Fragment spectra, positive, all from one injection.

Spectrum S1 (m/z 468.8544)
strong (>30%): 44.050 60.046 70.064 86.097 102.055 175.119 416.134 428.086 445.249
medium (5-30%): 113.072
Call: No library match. No confident formula. Low-mass fragments fit 102.055 C4H8NO2+, 86.097 C5H12N+, 70.064 C4H8N+, 44.050 C2H6N+. Commonly read as 86.097 (leucine or isoleucine immonium), 70.064 (proline immonium), though other structures fit.

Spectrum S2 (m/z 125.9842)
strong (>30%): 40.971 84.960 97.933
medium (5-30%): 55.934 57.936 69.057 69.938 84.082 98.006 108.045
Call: Reads as inorganic or metal-containing ion. Confidence 0.80.

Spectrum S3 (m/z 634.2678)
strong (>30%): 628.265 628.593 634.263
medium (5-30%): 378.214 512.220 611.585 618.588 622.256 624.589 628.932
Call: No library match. No confident formula.

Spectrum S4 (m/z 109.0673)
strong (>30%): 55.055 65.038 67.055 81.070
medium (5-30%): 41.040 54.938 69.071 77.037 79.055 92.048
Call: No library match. No confident formula. Low-mass fragments fit 79.055 C6H7+.

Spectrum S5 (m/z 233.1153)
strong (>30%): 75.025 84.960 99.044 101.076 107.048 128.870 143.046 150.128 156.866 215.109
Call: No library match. No confident formula. Low-mass fragments fit 99.044 C5H7O2+.

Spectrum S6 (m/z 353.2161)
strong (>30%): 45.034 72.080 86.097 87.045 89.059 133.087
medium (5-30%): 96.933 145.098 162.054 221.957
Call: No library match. No confident formula. Low-mass fragments fit 89.059 C4H9O2+, 87.045 C4H7O2+, 72.080 C4H10N+, 45.034 C2H5O+. Commonly read as 89.059 (polyethylene glycol unit), though other structures fit.

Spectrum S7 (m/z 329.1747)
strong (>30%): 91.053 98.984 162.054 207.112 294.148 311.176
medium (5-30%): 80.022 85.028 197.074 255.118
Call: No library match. No confident formula. Low-mass fragments fit 91.053 C7H7+, 85.028 C4H5O2+. Commonly read as 91.053 (benzyl or tropylium), though other structures fit.

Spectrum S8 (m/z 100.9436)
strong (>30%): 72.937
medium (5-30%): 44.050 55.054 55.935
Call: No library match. No confident formula.

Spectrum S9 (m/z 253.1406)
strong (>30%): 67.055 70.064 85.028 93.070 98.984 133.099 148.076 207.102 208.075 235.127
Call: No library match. No confident formula. Low-mass fragments fit 85.028 C4H5O2+, 67.055 C5H7+.

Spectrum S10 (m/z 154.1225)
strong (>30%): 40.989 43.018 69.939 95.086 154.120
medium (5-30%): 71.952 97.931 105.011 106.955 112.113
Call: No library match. No confident formula. Precursor loses C2H2O to 112.113. Low-mass fragments fit 95.086 C7H11+, 43.018 C2H3O+.

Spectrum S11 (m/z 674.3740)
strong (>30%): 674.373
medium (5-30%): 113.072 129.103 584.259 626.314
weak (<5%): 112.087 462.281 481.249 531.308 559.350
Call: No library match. No confident formula. Low-mass fragments fit 129.103 C6H13N2O+, 112.087 C5H10N3+.

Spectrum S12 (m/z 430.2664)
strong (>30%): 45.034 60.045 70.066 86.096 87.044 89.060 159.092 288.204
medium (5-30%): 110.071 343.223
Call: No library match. No confident formula. Low-mass fragments fit 110.071 C5H8N3+, 89.060 C4H9O2+, 87.044 C4H7O2+, 86.096 C5H12N+, 60.045 C2H6NO+, 45.034 C2H5O+. Commonly read as 110.071 (histidine immonium), 89.060 (polyethylene glycol unit), 86.096 (leucine or isoleucine immonium), though other structures fit.

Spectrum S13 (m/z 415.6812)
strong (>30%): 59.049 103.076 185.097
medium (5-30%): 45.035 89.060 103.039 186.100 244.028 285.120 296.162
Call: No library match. No confident formula. Low-mass fragments fit 103.076 C5H11O2+, 103.039 C4H7O3+, 89.060 C4H9O2+, 59.049 C3H7O+.

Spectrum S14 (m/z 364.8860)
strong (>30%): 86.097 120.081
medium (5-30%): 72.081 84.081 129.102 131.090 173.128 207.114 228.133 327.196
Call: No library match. No confident formula. Low-mass fragments fit 120.081 C8H10N+, 84.081 C5H10N+, 72.081 C4H10N+. Commonly read as 120.081 (phenylalanine immonium), 84.081 (lysine or pipecolate immonium), though other structures fit.

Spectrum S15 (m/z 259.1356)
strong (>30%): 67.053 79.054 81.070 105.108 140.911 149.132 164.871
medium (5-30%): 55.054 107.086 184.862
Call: Best ion formula, uncertain: C13H23O3S+. Confidence 0.57.
Peak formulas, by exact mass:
  55.054 C4H7+
  79.054 C6H7+ (C7H16O3S lost)
  81.070 C6H9+ (C7H14O3S lost)
  107.086 C8H11+ (C5H12O3S lost)
  149.132 C11H17+ (C2H6O3S lost)

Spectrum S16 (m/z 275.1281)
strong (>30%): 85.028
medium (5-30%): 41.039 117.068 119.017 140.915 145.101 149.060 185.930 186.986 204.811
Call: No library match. No confident formula. Low-mass fragments fit 145.101 C11H13+, 85.028 C4H5O2+, 41.039 C3H5+.

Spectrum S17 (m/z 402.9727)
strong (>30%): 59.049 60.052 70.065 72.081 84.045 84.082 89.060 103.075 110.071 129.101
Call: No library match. No confident formula. Low-mass fragments fit 110.071 C5H8N3+, 103.075 C5H11O2+, 89.060 C4H9O2+, 84.045 C4H6NO+, 72.081 C4H10N+, 70.065 C4H8N+, 59.049 C3H7O+. Commonly read as 110.071 (histidine immonium), 89.060 (polyethylene glycol unit), 84.045 (glutamate or glutamine fragment), though other structures fit.

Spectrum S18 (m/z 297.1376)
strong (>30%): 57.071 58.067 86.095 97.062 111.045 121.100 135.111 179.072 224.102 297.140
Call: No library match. No confident formula. Low-mass fragments fit 121.100 C9H13+, 57.071 C4H9+.

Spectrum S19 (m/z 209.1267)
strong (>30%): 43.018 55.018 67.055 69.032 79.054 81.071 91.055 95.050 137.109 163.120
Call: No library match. No confident formula. Low-mass fragments fit 81.071 C6H9+, 55.018 C3H3O+, 43.018 C2H3O+.

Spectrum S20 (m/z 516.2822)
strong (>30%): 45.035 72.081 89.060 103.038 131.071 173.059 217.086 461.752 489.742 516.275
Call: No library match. No confident formula. Low-mass fragments fit 131.071 C6H11O3+, 89.060 C4H9O2+, 72.081 C4H10N+. Commonly read as 89.060 (polyethylene glycol unit), though other structures fit.

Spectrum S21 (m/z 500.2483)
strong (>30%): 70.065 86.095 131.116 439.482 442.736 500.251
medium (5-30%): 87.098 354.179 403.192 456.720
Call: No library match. No confident formula. Low-mass fragments fit 70.065 C4H8N+. Commonly read as 70.065 (proline immonium), though other structures fit.

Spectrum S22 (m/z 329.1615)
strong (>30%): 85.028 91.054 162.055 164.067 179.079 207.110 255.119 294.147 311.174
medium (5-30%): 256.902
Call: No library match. No confident formula. Low-mass fragments fit 91.054 C7H7+, 85.028 C4H5O2+. Commonly read as 91.054 (benzyl or tropylium), though other structures fit.

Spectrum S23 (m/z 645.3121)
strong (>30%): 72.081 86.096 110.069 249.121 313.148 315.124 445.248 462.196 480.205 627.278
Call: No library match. No confident formula. Low-mass fragments fit 86.096 C5H12N+, 72.081 C4H10N+. Commonly read as 86.096 (leucine or isoleucine immonium), though other structures fit.

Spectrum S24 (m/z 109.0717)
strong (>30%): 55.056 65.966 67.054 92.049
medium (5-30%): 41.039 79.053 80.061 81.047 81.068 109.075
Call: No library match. No confident formula.

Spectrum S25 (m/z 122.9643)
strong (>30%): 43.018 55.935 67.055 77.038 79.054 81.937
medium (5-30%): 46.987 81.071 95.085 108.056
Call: Probably not a sample metabolite as such: iron adduct ion, FeC3H3N2+. Confidence 0.94.

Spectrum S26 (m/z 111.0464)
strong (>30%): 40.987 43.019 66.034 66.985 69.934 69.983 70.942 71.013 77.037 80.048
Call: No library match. No confident formula.

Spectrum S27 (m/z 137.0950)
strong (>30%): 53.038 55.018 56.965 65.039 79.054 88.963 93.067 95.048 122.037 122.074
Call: Best ion formula, uncertain: C9H13O+. Much of the strong signal is not assigned to this ion.

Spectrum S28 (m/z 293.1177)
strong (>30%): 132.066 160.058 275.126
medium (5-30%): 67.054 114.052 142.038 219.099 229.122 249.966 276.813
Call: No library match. No confident formula. Low-mass fragments fit 132.066 C5H10NO3+, 67.054 C5H7+.

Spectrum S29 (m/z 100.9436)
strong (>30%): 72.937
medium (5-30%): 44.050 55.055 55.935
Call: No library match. No confident formula.

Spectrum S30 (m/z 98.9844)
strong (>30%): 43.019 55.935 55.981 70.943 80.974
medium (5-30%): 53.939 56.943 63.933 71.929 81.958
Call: Reads as inorganic or metal-containing ion. Confidence 0.80.

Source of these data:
Organism or sample type: Homo sapiens
Mass spectrometer: 6545 Q-TOF LC/MS
Data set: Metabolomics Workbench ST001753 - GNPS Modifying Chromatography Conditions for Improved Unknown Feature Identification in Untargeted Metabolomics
